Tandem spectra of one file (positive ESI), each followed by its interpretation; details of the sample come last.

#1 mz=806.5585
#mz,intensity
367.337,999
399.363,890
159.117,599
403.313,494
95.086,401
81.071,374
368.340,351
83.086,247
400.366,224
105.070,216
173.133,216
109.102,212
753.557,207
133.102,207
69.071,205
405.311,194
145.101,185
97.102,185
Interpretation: Low-mass fragments fit 133.102 C10H13+, 109.102 C8H13+, 105.070 C8H9+, 97.102 C7H13+, 95.086 C7H11+, 83.086 C6H11+, 81.071 C6H9+, 69.071 C5H9+. tR 999 s.

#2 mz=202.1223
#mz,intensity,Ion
202.123,999,precursor
174.092,387,C11H12NO+ (C2H4 lost)
175.095,28,
Interpretation: [M+H]+ of C13H15NO; best candidate, uncertain: 6-ethoxy-2,4-dimethylquinoline, CCOc1ccc2nc(C)cc(C)c2c1. tR 1000 s.
Structure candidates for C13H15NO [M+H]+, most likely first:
  6-ethoxy-2,4-dimethylquinoline, CCOc1ccc2nc(C)cc(C)c2c1: 66%
  none of these: 34%

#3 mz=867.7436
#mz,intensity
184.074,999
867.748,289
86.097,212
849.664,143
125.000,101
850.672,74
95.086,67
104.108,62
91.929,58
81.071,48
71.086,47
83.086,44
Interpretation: Low-mass fragments fit 104.108 C5H14NO+, 95.086 C7H11+, 86.097 C5H12N+. tR 1005 s.

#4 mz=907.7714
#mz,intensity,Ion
907.774,999,precursor
95.086,119,C7H11+
625.518,101,C39H70NaO4+
81.071,101,C6H9+
69.071,87,C5H9+
74.097,84,
603.534,77,
83.086,77,C6H11+
67.055,69,C5H7+
109.102,65,C8H13+
135.117,48,C10H15+
97.102,48,C7H13+
91.930,45,
100.866,43,
121.101,41,C9H13+
265.253,39,
606.546,35,
93.071,27,C7H9+
Interpretation: Tentative composition C57H104NaO6+. tR 1007 s.

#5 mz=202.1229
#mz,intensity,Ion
202.123,999,precursor
174.092,396,C11H12NO+ (C2H4 lost)
175.095,31,
102.092,18,C5H12NO+ (C8H4 lost)
Interpretation: [M+H]+ of C13H15NO; best candidate, uncertain: 6-ethoxy-2,4-dimethylquinoline, CCOc1ccc2nc(C)cc(C)c2c1. tR 1010 s.
Structure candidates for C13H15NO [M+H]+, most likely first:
  6-ethoxy-2,4-dimethylquinoline, CCOc1ccc2nc(C)cc(C)c2c1: 66%
  none of these: 34%

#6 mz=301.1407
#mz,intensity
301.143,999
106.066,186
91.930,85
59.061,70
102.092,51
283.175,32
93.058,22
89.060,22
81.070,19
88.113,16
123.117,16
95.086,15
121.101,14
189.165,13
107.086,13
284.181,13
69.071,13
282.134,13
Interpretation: Tentative composition C16H22NaO4+. A better scan would help confirm this. tR 1012 s.

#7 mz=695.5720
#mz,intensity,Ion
695.576,999,precursor
327.230,214,C20H32NaO2+
59.061,99,
161.133,40,C12H17+
81.071,38,C6H9+
147.117,36,C11H15+
91.931,32,
109.102,31,C8H13+
328.234,29,
93.071,27,C7H9+
95.086,24,C7H11+
69.071,23,C5H9+
135.117,20,C10H15+
149.133,13,C11H17+
369.355,13,C27H45+
105.071,13,C8H9+
107.086,12,C8H11+
133.102,9,C10H13+
Interpretation: Tentatively the lipid CE 20:4 (C47H76O2, [M+Na]+). tR 1013 s.

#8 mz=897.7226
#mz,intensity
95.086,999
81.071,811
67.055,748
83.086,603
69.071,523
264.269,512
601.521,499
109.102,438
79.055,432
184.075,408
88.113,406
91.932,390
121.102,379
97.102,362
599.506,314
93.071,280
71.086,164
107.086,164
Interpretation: Low-mass fragments fit 121.102 C9H13+, 109.102 C8H13+, 107.086 C8H11+, 97.102 C7H13+, 95.086 C7H11+, 93.071 C7H9+, 88.113 C5H14N+, 83.086 C6H11+, 81.071 C6H9+, 79.055 C6H7+, 71.086 C5H11+, 69.071 C5H9+, 67.055 C5H7+. tR 1014 s.

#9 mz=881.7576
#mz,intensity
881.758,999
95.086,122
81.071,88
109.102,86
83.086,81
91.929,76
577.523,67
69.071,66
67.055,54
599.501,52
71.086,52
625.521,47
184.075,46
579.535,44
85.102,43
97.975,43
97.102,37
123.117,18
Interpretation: Low-mass fragments fit 123.117 C9H15+, 109.102 C8H13+, 97.102 C7H13+, 95.086 C7H11+, 85.102 C6H13+, 83.086 C6H11+, 81.071 C6H9+, 71.086 C5H11+, 69.071 C5H9+, 67.055 C5H7+. tR 1017 s.

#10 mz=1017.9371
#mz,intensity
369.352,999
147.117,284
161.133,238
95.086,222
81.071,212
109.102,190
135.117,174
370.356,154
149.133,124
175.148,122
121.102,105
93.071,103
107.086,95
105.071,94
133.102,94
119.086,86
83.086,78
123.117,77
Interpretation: Low-mass fragments fit 135.117 C10H15+, 133.102 C10H13+, 123.117 C9H15+, 121.102 C9H13+, 119.086 C9H11+, 109.102 C8H13+, 107.086 C8H11+, 105.071 C8H9+, 95.086 C7H11+, 93.071 C7H9+, 83.086 C6H11+, 81.071 C6H9+. tR 1017 s.

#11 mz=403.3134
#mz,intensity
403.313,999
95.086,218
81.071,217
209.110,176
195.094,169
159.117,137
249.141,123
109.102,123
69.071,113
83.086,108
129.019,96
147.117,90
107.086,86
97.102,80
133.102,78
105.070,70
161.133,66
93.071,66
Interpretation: Low-mass fragments fit 133.102 C10H13+, 109.102 C8H13+, 107.086 C8H11+, 105.070 C8H9+, 97.102 C7H13+, 95.086 C7H11+, 93.071 C7H9+, 83.086 C6H11+, 81.071 C6H9+, 69.071 C5H9+. Formula candidates: C28H39N2+ (95% of fragment height). tR 1022 s.

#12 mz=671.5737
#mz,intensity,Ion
671.575,999,precursor
303.230,105,C18H32NaO2+
399.363,86,
95.086,43,C7H11+
161.133,39,C12H17+
147.118,35,C11H15+
81.071,31,C6H9+
91.930,31,
135.117,18,C10H15+
121.102,17,C9H13+
83.086,14,C6H11+
367.339,14,C27H43+
149.134,14,C11H17+
159.118,14,C12H15+
133.102,12,C10H13+
109.102,12,C8H13+
655.603,12,
304.234,10,
Interpretation: Likely formula C45H76O2 ([M+Na]+, ion C45H76NaO2+). Class: Steroids and steroid derivatives. tR 1024 s.

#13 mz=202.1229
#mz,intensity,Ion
202.123,999,precursor
174.092,394,C11H12NO+ (C2H4 lost)
175.095,32,
Interpretation: [M+H]+ of C13H15NO; best candidate, uncertain: 6-ethoxy-2,4-dimethylquinoline, CCOc1ccc2nc(C)cc(C)c2c1. tR 1028 s.
Structure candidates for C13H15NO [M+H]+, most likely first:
  6-ethoxy-2,4-dimethylquinoline, CCOc1ccc2nc(C)cc(C)c2c1: 67%
  none of these: 33%

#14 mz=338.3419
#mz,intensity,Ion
338.342,999,precursor
59.061,873,
60.082,486,C3H10N+
69.071,358,C5H9+
83.086,344,C6H11+
91.932,325,
97.102,313,C7H13+
95.086,291,C7H11+
81.071,277,C6H9+
57.071,233,C4H9+
321.316,228,C22H41O+ (NH3 lost)
71.086,219,C5H11+
303.306,185,C22H39+ (H2O + NH3 lost)
149.024,158,
80.949,154,
109.102,145,C8H13+
55.055,139,C4H7+
67.055,116,C5H7+
Interpretation: Likely formula C22H43NO ([M+H]+, ion C22H44NO+). tR 1034 s.

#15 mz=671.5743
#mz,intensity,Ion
671.575,999,precursor
73.029,209,C3H5O2+
59.061,110,
91.934,98,
91.928,79,
303.231,62,C18H32NaO2+
89.060,60,
80.949,39,
147.117,38,C11H15+
616.337,34,
71.086,33,C5H11+
370.358,33,
83.087,31,C6H11+
216.924,30,
450.475,30,
57.071,30,C4H9+
109.102,29,C8H13+
81.071,28,C6H9+
Interpretation: Tentatively the lipid CE 18:2 (C45H76O2, [M+Na]+). A better scan would help confirm this. tR 1036 s.

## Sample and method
Species: Homo sapiens
Acquired on: Q-Exactive
Preparation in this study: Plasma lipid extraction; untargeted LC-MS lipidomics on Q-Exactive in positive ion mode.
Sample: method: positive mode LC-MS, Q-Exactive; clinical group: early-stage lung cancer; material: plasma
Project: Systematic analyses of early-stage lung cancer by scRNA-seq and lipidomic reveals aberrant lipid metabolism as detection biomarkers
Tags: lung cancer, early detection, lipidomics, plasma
